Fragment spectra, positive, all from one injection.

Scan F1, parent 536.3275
73.0287:2 85.0285:3 87.0442:18[C4H7O2+] 89.0599:7[C4H9O2+] 97.0281:2 103.0393:4 107.0494:4[C7H7O+] 109.0287:2 113.0598:3 127.0390:5[C6H7O3+] 131.0707:2 133.0858:3 135.0808:2 145.0497:4[C6H9O4+] 163.0755:9[C10H11O2+] 167.0701:7[C9H11O3+] 176.0709:4 181.0499:15[C9H9O4+] 194.0810:4 195.1017:100[C11H15O3+] 196.1050:2 205.0861:3 207.1017:2 274.8007:1 289.1502:1 292.9215:1
Assignment: Likely formula C22H46O13 ([M+NH4]+, ion C22H50NO13+). This scan alone may not settle the call. RT = 2.6 min

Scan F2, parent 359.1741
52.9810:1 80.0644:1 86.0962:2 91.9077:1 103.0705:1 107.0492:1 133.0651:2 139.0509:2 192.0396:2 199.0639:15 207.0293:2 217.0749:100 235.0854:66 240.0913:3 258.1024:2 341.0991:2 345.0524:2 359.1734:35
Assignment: Reads as metal adduct ion. RT = 2.6 min

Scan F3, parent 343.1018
69.0339:4[C4H5O+] 81.0337:12[C5H5O+] 85.0285:5[C4H5O2+] 95.0491:1 97.0285:2 99.0439:2 109.0285:7[C6H5O2+] 123.0438:2 127.0386:2 140.0467:7 155.0702:5[C8H11O3+] 171.0653:2 181.0495:100[C9H9O4+] 199.0601:4 325.0918:10[C15H17O8+ (H2O lost)]
Assignment: Tentatively COc1cc(C(=O)OCC2OC(O)C(O)C(O)C2O)cc(OC)c1O or a related isomer (C15H20O10, [M+H-H2O]+). Likely class: Tannins. RT = 2.6 min.
Chance of each structure for C15H20O10 [M+H-H2O]+: COc1cc(C(=O)OCC2OC(O)C(O)C(O)C2O)cc(OC)c1O, p=0.59; Benzoic acid + 1O, 2MeO, O-Hex, COc1cc(C(=O)OC2OC(CO)C(O)C(O)C2O)cc(OC)c1O, p=0.05; other, p=0.36

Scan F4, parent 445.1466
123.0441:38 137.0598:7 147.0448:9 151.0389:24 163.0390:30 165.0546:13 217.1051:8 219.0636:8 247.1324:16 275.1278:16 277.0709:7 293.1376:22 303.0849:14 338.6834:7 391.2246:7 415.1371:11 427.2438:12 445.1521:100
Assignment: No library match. Candidate ion formulas, none certain: C21H26NaO9+, score 0.69. If right, neutral C21H26O9, [M+Na]+. If C21H26NaO9+: fragment formulas: 415.1371 C20H24NaO8+, 303.0849 C14H16NaO6+, 293.1376 C16H21O5+, 277.0709 C14H13O6+, 275.1278 C16H19O4+, 247.1324 C15H19O3+, 219.0636 C10H12NaO4+, 217.1051 C8H18NaO5+, 165.0546 C9H9O3+, 163.0390 C9H7O3+, 151.0389 C8H7O3+, 147.0448 C9H7O2+, 137.0598 C8H9O2+, 123.0441 C7H7O2+. Neutral losses: CH2O to 415.1371. RT = 2.7 min

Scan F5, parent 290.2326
55.0547:9[C4H7+] 72.0811:62[C4H10N+] 81.0700:9[C6H9+] 84.0446:33[C4H6NO+] 84.0810:22[C5H10N+] 85.0479:13 86.0966:17[C5H12N+] 95.0856:12[C7H11+] 98.1044:8 101.0710:12 102.0914:17[C5H12NO+] 113.0960:8[C7H13O+] 114.0915:48[C6H12NO+] 118.0863:52[C5H12NO2+] 123.1169:14[C9H15+] 125.0958:12[C8H13O+] 126.0998:18 129.0658:17 130.0500:100[C5H8NO3+] 130.0865:16[C6H12NO2+] 131.0533:54 132.1019:9[C6H14NO2+] 143.1263:8 144.1019:11[C7H14NO2+] 145.0495:9[C6H9O4+] 147.0764:23 148.0799:12 160.0967:26[C7H14NO3+] 160.1334:8[C8H18NO2+] 161.1369:8 202.1067:17 208.1690:8[C13H22NO+ (C2H10O3 lost)] 226.1806:9[C13H24NO2+ (C2H8O2 lost)] 244.1910:44[C13H26NO3+ (C2H6O lost)] 254.1754:14 255.1421:13
Assignment: Best ion formula, uncertain: C15H32NO4+. RT = 2.5 min

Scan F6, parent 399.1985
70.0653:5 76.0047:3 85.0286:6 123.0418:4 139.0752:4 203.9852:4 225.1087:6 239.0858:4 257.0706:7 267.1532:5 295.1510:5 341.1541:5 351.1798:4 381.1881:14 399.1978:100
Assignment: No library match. Formula: undetermined. Neutral losses: H2O to 381.1881. Fragments with one fitting formula: 85.0286 C4H5O2+, 70.0653 C4H8N+. Commonly read as 70.0653 (proline immonium), though other structures fit. RT = 2.5 min

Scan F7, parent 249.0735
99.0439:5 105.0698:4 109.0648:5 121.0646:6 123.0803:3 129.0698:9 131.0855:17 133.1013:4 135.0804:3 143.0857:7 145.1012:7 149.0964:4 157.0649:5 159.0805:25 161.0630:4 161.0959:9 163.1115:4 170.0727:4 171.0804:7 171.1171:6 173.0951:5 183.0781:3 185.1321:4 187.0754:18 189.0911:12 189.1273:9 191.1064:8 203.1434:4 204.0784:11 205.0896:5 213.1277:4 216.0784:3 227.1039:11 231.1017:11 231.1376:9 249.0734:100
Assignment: Best ion formula, uncertain: C11H14NaO5+. Another ion of the same compound would help confirm this. RT = 2.5 min

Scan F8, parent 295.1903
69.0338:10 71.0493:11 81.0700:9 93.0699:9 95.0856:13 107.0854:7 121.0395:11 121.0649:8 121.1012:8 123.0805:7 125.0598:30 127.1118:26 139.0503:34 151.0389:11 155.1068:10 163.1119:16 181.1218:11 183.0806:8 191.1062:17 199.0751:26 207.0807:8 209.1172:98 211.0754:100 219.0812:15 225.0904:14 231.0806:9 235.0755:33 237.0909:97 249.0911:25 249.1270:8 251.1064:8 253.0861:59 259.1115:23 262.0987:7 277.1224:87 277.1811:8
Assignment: Best ion formula, uncertain: C17H27O4+. Some main peaks are unassigned, so the spectrum may be mixed. RT = 2.7 min

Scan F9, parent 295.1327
69.0338:9[C4H5O+] 71.0495:13[C4H7O+] 79.0544:7[C6H7+] 81.0700:10[C6H9+] 93.0699:9[C7H9+] 95.0857:12[C7H11+] 97.0650:10[C6H9O+] 121.0396:9 121.1012:14[C9H13+] 123.0802:9[C8H11O+] 125.0596:31[C7H9O2+] 127.1117:18 139.0501:43 151.0388:14[C8H7O3+] 155.1064:12 163.1117:14[C11H15O+] 165.0545:8[C9H9O3+] 179.1068:7[C11H15O2+] 181.1221:9 191.1067:18[C12H15O2+] 199.0750:20[C13H11O2+ (C6H8O lost)] 207.0802:8[C15H11O+ (C4H8O2 lost)] 209.1170:100 211.0753:83[C14H11O2+ (C5H8O lost)] 219.0807:13[C16H11O+ (C3H8O2 lost)] 225.0915:12[C15H13O2+ (C4H6O lost)] 235.0754:31[C16H11O2+ (C3H8O lost)] 237.0911:74[C16H13O2+ (C3H6O lost)] 249.0910:25[C17H13O2+ (C2H6O lost)] 249.1270:8[C18H17O+ (CH2O2 lost)] 251.1065:7[C17H15O2+ (C2H4O lost)] 253.0863:53[C16H13O3+ (C3H6 lost)] 259.1121:17[C19H15O+ (2 H2O lost)] 267.1373:7[C18H19O2+ (CO lost)] 277.1216:77[C19H17O2+ (H2O lost)] 277.1812:7
Assignment: Composition C19H19O3+; not identified further. RT = 2.7 min

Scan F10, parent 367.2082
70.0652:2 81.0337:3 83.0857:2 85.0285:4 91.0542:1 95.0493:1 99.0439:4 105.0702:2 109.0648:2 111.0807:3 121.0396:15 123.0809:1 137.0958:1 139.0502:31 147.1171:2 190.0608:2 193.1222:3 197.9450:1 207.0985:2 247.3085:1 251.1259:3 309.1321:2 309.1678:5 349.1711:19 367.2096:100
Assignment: Best ion formula, uncertain: C18H32NaO6+. This scan alone may not settle the call. RT = 2.6 min

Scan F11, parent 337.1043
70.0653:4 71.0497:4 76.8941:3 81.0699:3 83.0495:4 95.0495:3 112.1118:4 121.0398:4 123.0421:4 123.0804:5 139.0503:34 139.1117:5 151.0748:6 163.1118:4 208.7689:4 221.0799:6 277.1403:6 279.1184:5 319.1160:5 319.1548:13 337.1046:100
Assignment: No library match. Formula: undetermined. Fragments with one fitting formula: 163.1118 C11H15O+, 139.1117 C9H15O+, 139.0503 C6H7N2O2+, 123.0804 C8H11O+, 112.1118 C7H14N+, 95.0495 C6H7O+, 83.0495 C5H7O+, 81.0699 C6H9+, 70.0653 C4H8N+. RT = 2.5 min

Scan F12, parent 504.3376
87.0442:9[C4H7O2+] 89.0598:100[C4H9O2+] 102.0912:4 103.0386:2 107.0702:2 131.0706:3 133.0859:79[C6H13O3+] 175.0983:2 177.1120:28[C8H17O4+] 221.1388:4 239.1487:2 283.1754:2 415.2544:3 459.2818:11 504.3387:7[C22H50NO11+ (precursor)]
Assignment: [M+NH4]+ of C22H46O11; best candidate, uncertain: CCOCCOCCOCCOCCOCCOCCOCCOCCOCCOCCO. Likely class: Organooxygen compounds. RT = 2.6 min.
Chance of each structure for C22H46O11 [M+NH4]+: CCOCCOCCOCCOCCOCCOCCOCCOCCOCCOCCO, p=0.64; OCCOCCOCCOCCOCCCCOCCOCCOCCOCCOCCO, p=0.03; other, p=0.33

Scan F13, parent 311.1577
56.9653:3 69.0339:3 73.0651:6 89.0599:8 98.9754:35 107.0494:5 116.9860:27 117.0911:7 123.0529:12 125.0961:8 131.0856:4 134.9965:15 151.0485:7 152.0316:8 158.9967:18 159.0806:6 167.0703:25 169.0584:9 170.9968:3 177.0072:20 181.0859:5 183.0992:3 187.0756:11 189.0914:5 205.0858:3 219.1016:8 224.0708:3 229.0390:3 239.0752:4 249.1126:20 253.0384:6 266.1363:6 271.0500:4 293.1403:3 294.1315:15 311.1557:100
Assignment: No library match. Formula: undetermined. Neutral losses: NH3 to 294.1315, CH3NO to 266.1363. Fragments with one fitting formula: 131.0856 C10H11+, 125.0961 C8H13O+, 117.0911 C6H13O2+, 107.0494 C7H7O+, 89.0599 C4H9O2+, 73.0651 C4H9O+, 69.0339 C4H5O+. Commonly read as 89.0599 (polyethylene glycol unit), though other structures fit. RT = 2.6 min

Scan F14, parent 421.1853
70.0655:10 107.0492:16[C7H7O+] 121.0648:14[C8H9O+] 123.0442:7[C7H7O2+] 129.0699:15[C10H9+] 137.0596:17[C8H9O2+] 147.0443:29[C9H7O2+] 147.0806:12[C10H11O+] 149.0597:32[C9H9O2+] 153.0547:23[C8H9O3+] 157.0648:14[C11H9O+] 161.0597:9[C10H9O2+] 163.0753:13[C10H11O2+] 167.0345:9[C8H7O4+] 167.0703:90[C9H11O3+] 175.0754:100[C11H11O2+] 179.0703:12[C10H11O3+] 180.0780:8 181.0501:7[C9H9O4+] 181.0860:84[C10H13O3+] 193.0857:22[C11H13O3+] 219.0647:17[C12H11O4+] 243.1010:8[C15H15O3+] 251.1078:11 269.0812:16 271.0968:21[C16H15O4+] 279.0985:7 288.1002:7 297.1135:11 301.1072:27[C17H17O5+] 303.1209:10 329.1392:16[C19H21O5+ (C3H8O3 lost)] 332.1262:10[C18H20O6+•] 346.1419:37[C19H22O6+•] 347.1495:50[C19H23O6+ (C3H6O2 lost)] 421.1834:33[C22H29O8+ (precursor)]
Assignment: Likely formula C22H28O8 ([M+H]+, ion C22H29O8+). RT = 2.5 min

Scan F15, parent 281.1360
71.0494:1[C4H7O+] 93.0700:1[C7H9+] 95.0489:1[C6H7O+] 97.0648:1[C6H9O+] 99.0442:3[C5H7O2+] 101.0599:1[C5H9O2+] 105.0702:1[C8H9+] 107.0855:1[C8H11+] 109.0646:1[C7H9O+] 111.0800:1[C7H11O+] 125.0962:1[C8H13O+] 127.0387:1[C6H7O3+] 127.1114:1[C8H15O+] 135.0801:1[C9H11O+] 137.0961:1[C9H13O+] 139.0365:11[C5H8NaO3+] 157.1017:1[C12H13+] 159.0805:1[C11H11O+] 161.0963:1[C11H13O+] 163.0748:1[C10H11O2+] 165.0888:12[C8H14NaO2+] 175.1117:1[C12H15O+] 177.0905:1[C11H13O2+] 195.1011:1[C11H15O3+ (C2H7NaO2 lost)] 203.1067:1[C13H15O2+ (H7NaO3 lost)] 217.0749:2 221.0796:1 221.1166:1[C13H17O3+ (H5NaO2 lost)] 223.0934:1[C10H16NaO4+ (C3H6O lost)] 235.0848:1 245.1180:1 245.1533:1 263.0914:1 263.1278:3 263.1661:1 281.1360:100[C13H22NaO5+ (precursor)]
Assignment: Best ion formula, uncertain: C13H22NaO5+. RT = 2.6 min

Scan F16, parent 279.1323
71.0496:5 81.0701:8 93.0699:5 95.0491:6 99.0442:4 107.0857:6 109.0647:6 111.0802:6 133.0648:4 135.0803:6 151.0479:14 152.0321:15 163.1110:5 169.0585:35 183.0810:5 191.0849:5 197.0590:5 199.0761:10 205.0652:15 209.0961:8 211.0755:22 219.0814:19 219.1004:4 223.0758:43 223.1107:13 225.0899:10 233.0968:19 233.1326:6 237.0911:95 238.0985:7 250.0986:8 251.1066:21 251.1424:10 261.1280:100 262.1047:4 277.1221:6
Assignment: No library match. Formula: undetermined. Fragments with one fitting formula: 135.0803 C9H11O+, 111.0802 C7H11O+, 109.0647 C7H9O+, 107.0857 C8H11+, 95.0491 C6H7O+, 93.0699 C7H9+, 81.0701 C6H9+. RT = 2.7 min

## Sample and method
Sample origin: Homo sapiens
Instrument: Q Exactive
Time: day 19
Clinical group: Staphylococcus aureus device infection
Treatment: bacteriophage therapy with antibiotics
Material: skin swab
Method: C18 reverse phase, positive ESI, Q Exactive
Extract: ethanol-water (1:1)
Study: Bacteriophage
